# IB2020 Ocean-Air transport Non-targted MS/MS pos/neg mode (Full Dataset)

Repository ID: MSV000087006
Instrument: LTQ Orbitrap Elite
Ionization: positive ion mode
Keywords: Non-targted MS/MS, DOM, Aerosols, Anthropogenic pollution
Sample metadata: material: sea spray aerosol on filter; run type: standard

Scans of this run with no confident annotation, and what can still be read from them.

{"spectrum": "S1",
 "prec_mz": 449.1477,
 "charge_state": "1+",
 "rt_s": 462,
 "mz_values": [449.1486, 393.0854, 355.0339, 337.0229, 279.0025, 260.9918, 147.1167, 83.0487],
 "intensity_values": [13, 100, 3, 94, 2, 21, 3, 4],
 "assignment": ["precursor", "C15H23O8P2+", "", "C11H15O8P2+", "", "C5H11O8P2+", "", ""]}
Annotation: Tentatively CC(C)(C)c1ccc(OP2(=O)OCC3(COP(=O)(O)OC3)CO2)c(C(C)(C)C)c1 (C19H30O8P2, [M+H]+).
Ranked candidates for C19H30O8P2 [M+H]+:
  CC(C)(C)c1ccc(OP2(=O)OCC3(COP(=O)(O)OC3)CO2)c(C(C)(C)C)c1 0.51
  none of these 0.49

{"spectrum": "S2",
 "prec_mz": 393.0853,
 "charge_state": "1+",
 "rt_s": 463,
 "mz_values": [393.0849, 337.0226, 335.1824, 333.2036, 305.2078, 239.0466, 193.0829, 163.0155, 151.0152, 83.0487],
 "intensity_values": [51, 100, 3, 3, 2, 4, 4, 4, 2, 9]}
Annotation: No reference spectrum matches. No confident formula. Neutral losses: C4H8 to 337.0226. Fragments with one fitting formula: 83.0487 C5H7O+.

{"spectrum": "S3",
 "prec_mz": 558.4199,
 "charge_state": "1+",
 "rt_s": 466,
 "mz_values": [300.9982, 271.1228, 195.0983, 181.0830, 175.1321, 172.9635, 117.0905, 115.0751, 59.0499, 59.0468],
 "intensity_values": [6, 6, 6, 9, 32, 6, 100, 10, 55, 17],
 "assignment": ["", "", "", "", "C9H19O3+", "", "C6H13O2+", "C6H11O2+", "C3H7O+", ""]}
Annotation: C27H56O10, seen as [M+NH4]+; assigned to PPG (9), CC(O)COC(C)COC(C)COC(C)COC(C)COC(C)COC(C)COC(C)COC(C)CO. Class: Organooxygen compounds. A better scan would help confirm this.
Ranked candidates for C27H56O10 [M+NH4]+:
  PPG (9), CC(O)COC(C)COC(C)COC(C)COC(C)COC(C)COC(C)COC(C)COC(C)CO 0.91
  none of these 0.09

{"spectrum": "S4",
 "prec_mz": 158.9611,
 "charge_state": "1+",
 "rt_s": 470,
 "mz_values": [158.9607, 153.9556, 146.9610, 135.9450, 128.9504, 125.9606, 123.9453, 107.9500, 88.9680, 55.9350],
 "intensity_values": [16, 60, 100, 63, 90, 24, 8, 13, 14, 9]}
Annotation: Reads as inorganic or metal-containing ion.

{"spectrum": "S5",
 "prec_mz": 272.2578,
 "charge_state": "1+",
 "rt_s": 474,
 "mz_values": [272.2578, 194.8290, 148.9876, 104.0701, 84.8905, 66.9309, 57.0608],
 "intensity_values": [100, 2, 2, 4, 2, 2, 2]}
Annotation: Likely formula C16H33NO2 ([M+H]+, ion C16H34NO2+).

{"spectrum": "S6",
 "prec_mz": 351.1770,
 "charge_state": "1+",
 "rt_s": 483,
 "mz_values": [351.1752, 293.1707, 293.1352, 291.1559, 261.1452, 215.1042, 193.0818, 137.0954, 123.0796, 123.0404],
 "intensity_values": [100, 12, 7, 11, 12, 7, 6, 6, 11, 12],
 "assignment": ["precursor", "C15H26NaO4+", "C14H22NaO5+", "C15H24NaO4+", "C14H22NaO3+", "C12H16NaO2+", "C9H14NaO3+", "C9H13O+", "C8H11O+", "C5H8NaO2+"]}
Annotation: Ion formula probably C17H28NaO6+.

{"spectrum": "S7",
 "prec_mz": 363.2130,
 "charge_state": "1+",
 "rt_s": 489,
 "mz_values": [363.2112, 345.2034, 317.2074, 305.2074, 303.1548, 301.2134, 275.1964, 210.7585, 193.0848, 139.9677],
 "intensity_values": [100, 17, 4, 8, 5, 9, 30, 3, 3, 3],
 "assignment": ["precursor", "", "C18H30NaO3+", "C17H30NaO3+", "C16H24NaO4+", "C18H30NaO2+", "C16H28NaO2+", "", "C11H13O3+", ""]}
Annotation: Likely formula C19H32O5 ([M+Na]+, ion C19H32NaO5+). A better scan would help confirm this.

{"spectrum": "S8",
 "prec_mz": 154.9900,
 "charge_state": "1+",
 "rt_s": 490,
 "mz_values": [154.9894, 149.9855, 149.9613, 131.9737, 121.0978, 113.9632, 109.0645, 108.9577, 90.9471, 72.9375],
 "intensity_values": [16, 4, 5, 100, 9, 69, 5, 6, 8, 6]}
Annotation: Reads as inorganic or metal-containing ion.

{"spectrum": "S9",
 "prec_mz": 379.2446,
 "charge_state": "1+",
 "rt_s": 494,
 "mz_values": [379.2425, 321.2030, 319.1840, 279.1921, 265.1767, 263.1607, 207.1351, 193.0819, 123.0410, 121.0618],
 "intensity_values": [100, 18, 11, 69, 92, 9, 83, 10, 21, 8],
 "assignment": ["precursor", "C17H30NaO4+", "", "C15H28NaO3+", "C14H26NaO3+", "C14H24NaO3+", "C11H20NaO2+", "C9H14NaO3+", "C5H8NaO2+", "C6H10NaO+"]}
Annotation: Likely formula C20H36O5 ([M+Na]+, ion C20H36NaO5+).
Ranked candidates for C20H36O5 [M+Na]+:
  CCC1OC(=O)C(C)C(O)C(C)C(O)C(C)CC(C)C(=O)CCC1C 0.34
  CCC1OC(=O)C(C)C(O)C(C)C(O)C(C)CCC(=O)C(C)CC1C 0.15
  CCC1OC(=O)C(C)C(O)C(C)CC(C)CCC(=O)C(C)C(O)C1C 0.07
  CCC1OC(=O)C(C)C(O)C(C)CC(C)CC(C)C(=O)CC(O)C1C 0.05
  none of these 0.39

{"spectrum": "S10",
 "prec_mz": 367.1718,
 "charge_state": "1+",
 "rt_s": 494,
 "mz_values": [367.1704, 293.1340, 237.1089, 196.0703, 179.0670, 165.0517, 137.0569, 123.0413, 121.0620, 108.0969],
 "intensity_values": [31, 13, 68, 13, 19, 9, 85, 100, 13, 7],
 "assignment": ["precursor", "C14H22NaO5+", "C11H18NaO4+", "", "C8H12NaO3+", "C7H10NaO3+", "C6H10NaO2+", "C5H8NaO2+", "C6H10NaO+", ""]}
Annotation: Ion formula probably C17H28NaO7+.

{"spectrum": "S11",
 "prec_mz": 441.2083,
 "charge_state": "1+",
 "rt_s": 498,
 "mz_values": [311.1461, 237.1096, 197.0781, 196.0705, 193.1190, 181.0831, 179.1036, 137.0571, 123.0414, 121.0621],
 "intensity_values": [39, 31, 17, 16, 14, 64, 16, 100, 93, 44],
 "assignment": ["C14H24NaO6+", "C11H18NaO4+", "C8H14NaO4+", "", "C10H18NaO2+", "C8H14NaO3+", "C9H16NaO2+", "C6H10NaO2+", "C5H8NaO2+", "C6H10NaO+"]}
Annotation: Ion formula probably C20H34NaO9+.

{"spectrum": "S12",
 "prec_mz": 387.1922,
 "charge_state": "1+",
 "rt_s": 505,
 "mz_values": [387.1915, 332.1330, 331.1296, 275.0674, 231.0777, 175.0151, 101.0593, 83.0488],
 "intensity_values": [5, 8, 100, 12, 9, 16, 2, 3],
 "assignment": ["precursor", "", "C17H24KO4+", "C13H16KO4+", "C12H16KO2+", "C8H8KO2+", "", ""]}
Annotation: Ion formula probably C21H32KO4+. This ion alone may not settle the call.

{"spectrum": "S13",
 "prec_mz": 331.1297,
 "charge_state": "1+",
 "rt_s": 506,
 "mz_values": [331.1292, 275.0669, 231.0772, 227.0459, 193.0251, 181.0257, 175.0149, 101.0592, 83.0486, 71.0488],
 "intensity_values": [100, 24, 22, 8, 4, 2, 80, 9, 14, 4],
 "assignment": ["precursor", "C11H16O6P+", "C10H16O4P+", "C10H12O4P+", "C6H10O5P+", "", "C6H8O4P+", "C5H9O2+", "C5H7O+", "C4H7O+"]}
Annotation: Ion formula probably C15H24O6P+.
Ranked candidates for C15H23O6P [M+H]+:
  CCCCOP(=O)(OCC1(CO)COC1)Oc1ccccc1 (in silico) 0.15
  none of these 0.85

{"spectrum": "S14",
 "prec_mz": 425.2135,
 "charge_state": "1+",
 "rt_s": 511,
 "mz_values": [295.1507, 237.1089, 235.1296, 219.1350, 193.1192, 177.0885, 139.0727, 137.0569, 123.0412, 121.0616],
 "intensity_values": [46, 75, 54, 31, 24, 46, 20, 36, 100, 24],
 "assignment": ["C14H24NaO5+", "C11H18NaO4+", "C12H20NaO3+", "C12H20NaO2+", "C10H18NaO2+", "C9H14NaO2+", "C6H12NaO2+", "C6H10NaO2+", "C5H8NaO2+", "C6H10NaO+"]}
Annotation: Likely formula C20H34O8 ([M+Na]+, ion C20H34NaO8+).

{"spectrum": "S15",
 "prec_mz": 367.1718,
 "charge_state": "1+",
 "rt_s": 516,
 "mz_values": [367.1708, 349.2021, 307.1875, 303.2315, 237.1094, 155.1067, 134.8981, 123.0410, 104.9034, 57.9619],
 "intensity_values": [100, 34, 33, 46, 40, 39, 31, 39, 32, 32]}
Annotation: Ion formula probably C17H28NaO7+. This spectrum alone may not be enough to confirm it.

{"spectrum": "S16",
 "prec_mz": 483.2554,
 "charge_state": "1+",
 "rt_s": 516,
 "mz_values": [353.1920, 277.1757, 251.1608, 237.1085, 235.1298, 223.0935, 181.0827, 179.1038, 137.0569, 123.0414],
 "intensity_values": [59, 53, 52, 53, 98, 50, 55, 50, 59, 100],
 "assignment": ["C17H30NaO6+", "C15H26NaO3+", "C13H24NaO3+", "C11H18NaO4+", "C12H20NaO3+", "C10H16NaO4+", "C8H14NaO3+", "C9H16NaO2+", "C6H10NaO2+", "C5H8NaO2+"]}
Annotation: Likely formula C23H40O9 ([M+Na]+, ion C23H40NaO9+).

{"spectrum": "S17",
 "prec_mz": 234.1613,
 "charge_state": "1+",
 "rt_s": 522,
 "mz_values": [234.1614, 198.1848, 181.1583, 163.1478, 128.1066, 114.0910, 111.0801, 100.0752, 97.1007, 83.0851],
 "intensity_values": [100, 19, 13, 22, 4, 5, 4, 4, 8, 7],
 "assignment": ["precursor", "C12H24NO+", "", "", "C7H14NO+", "C6H12NO+", "C7H11O+", "C5H10NO+", "C7H13+", "C6H11+"]}
Annotation: Ion formula probably C12H25ClNO+.

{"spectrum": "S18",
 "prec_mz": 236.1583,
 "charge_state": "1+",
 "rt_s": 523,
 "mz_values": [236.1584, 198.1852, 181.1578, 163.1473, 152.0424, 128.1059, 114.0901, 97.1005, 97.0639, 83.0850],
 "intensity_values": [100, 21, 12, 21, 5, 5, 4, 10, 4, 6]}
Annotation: Ion formula probably C12H25ClNO+. The selected precursor is its M+2 isotope peak.

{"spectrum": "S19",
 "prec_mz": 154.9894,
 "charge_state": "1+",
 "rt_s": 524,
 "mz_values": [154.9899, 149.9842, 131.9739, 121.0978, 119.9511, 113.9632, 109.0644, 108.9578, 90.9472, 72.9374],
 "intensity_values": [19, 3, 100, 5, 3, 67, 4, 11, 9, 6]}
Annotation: Reads as inorganic or metal-containing ion.

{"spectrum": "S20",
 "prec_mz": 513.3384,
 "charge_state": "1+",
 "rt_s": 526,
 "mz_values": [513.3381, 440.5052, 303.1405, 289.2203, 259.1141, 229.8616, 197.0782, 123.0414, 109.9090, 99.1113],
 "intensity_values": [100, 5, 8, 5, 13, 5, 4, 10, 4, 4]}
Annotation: Ion formula probably C26H50NaO8+. A better scan would help confirm this.

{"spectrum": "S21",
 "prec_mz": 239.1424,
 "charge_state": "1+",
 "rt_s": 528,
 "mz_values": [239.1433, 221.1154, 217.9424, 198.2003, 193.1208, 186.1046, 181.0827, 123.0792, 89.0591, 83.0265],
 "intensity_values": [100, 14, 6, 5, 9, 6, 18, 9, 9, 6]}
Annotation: Ion formula probably C17H19O+. A better scan would help confirm this.

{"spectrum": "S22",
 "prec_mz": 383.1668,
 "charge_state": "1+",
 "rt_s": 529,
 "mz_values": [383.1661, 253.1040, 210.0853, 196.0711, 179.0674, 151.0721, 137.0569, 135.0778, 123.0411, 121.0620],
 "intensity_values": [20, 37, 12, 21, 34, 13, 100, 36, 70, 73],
 "assignment": ["precursor", "C11H18NaO5+", "", "", "C8H12NaO3+", "C7H12NaO2+", "C6H10NaO2+", "C7H12NaO+", "C5H8NaO2+", "C6H10NaO+"]}
Annotation: Likely formula C17H28O8 ([M+Na]+, ion C17H28NaO8+). A better scan would help confirm this.

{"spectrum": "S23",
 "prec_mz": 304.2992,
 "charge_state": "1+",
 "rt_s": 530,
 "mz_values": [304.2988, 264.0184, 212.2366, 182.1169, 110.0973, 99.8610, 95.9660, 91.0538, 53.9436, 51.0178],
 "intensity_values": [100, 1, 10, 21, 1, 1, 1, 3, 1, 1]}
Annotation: The ion is C21H38N+. A better scan would help confirm this.

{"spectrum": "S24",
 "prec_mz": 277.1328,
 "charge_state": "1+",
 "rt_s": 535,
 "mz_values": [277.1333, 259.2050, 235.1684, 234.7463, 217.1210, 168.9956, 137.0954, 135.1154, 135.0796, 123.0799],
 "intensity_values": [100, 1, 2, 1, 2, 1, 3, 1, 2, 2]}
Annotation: Ion formula probably C18H17N2O+.

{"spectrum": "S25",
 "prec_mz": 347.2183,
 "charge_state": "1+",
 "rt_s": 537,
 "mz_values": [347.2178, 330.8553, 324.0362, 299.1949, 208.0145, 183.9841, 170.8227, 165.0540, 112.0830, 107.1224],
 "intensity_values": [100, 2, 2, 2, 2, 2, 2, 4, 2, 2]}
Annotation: Ion formula probably C19H32NaO4+. This ion alone may not settle the call.

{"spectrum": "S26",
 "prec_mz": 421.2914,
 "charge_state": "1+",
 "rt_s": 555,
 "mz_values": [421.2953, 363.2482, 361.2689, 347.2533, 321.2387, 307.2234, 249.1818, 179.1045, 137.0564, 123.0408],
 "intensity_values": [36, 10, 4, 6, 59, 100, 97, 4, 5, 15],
 "assignment": ["precursor", "C20H36NaO4+", "C21H38NaO3+", "C20H36NaO3+", "C18H34NaO3+", "C17H32NaO3+", "C14H26NaO2+", "C9H16NaO2+", "C6H10NaO2+", "C5H8NaO2+"]}
Annotation: Likely formula C23H42O5 ([M+Na]+, ion C23H42NaO5+).

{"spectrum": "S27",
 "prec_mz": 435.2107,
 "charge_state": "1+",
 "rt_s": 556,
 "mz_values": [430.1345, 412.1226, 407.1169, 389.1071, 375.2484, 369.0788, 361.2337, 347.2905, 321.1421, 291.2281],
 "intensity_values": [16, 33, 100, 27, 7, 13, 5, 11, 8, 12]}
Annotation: The ion is C18H37NaO8P+. A better scan would help confirm this. Much of the strong signal is not assigned to this ion.

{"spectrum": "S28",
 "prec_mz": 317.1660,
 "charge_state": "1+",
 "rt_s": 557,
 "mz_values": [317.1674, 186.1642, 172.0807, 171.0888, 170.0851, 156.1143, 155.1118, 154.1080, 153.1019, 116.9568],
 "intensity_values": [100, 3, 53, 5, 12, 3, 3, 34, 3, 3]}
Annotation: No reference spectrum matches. No confident formula. Fragments with one fitting formula: 154.1080 C6H12N5+, 153.1019 C8H13N2O+.

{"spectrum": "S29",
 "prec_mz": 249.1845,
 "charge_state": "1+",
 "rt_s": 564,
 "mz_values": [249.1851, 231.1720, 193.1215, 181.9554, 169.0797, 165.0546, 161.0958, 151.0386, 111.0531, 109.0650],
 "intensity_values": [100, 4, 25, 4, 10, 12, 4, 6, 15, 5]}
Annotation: Ion formula probably C16H25O2+.

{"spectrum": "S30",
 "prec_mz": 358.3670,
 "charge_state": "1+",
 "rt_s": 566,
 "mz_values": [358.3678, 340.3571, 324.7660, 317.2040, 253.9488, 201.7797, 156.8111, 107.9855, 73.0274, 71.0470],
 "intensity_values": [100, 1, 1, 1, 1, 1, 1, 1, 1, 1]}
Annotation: The ion is C22H48NO2+.

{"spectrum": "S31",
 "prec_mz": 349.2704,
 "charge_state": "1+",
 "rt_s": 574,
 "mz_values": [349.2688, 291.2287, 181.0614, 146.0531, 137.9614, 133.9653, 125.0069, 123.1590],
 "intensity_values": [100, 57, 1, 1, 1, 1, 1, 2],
 "assignment": ["precursor", "C17H32NaO2+", "", "", "", "", "", ""]}
Annotation: Ion formula probably C20H38NaO3+.

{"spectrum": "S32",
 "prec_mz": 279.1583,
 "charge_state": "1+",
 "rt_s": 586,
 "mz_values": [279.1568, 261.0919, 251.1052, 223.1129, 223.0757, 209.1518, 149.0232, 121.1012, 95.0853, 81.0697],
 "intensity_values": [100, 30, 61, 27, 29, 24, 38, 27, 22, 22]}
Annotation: Likely formula C16H22O4 ([M+H]+, ion C16H23O4+).

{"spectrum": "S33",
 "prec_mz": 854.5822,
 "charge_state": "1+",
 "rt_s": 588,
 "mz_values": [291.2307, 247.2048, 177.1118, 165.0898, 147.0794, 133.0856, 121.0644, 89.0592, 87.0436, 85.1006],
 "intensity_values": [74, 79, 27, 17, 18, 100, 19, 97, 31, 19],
 "assignment": ["C19H31O2+", "C17H27O+", "C8H17O4+", "C10H13O2+", "C10H11O+", "C6H13O3+", "C8H9O+", "C4H9O2+", "C4H7O2+", "C6H13+"]}
Annotation: Tentatively CCCCCCCCCc1ccc(OCCOCCOCCOCCOCCOCCOCCOCCOCCOCCOCCOCCOCCOCCO)cc1 or a related isomer (C43H80O15, [M+NH4]+).
Ranked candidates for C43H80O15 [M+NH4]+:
  CCCCCCCCCc1ccc(OCCOCCOCCOCCOCCOCCOCCOCCOCCOCCOCCOCCOCCOCCO)cc1 0.41
  CCCCCCC(C)(C)c1ccc(OCCOCCOCCOCCOCCOCCOCCOCCOCCOCCOCCOCCOCCOCCO)cc1 0.19
  none of these 0.40

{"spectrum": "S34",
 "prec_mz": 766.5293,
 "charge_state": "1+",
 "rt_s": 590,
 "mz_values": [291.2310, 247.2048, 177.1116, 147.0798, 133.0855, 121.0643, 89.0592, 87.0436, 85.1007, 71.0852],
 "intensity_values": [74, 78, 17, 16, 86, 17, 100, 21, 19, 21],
 "assignment": ["C19H31O2+", "C17H27O+", "C8H17O4+", "C10H11O+", "C6H13O3+", "C8H9O+", "C4H9O2+", "C4H7O2+", "C6H13+", "C5H11+"]}
Annotation: Tentatively CCCCCCCCCc1ccc(OCCOCCOCCOCCOCCOCCOCCOCCOCCOCCOCCOCCO)cc1 or a related isomer (C39H72O13, [M+NH4]+).
Ranked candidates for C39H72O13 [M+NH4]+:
  CCCCCCCCCc1ccc(OCCOCCOCCOCCOCCOCCOCCOCCOCCOCCOCCOCCO)cc1 0.33
  CCCCCCC(C)(C)c1ccc(OCCOCCOCCOCCOCCOCCOCCOCCOCCOCCOCCOCCO)cc1 0.04
  none of these 0.63
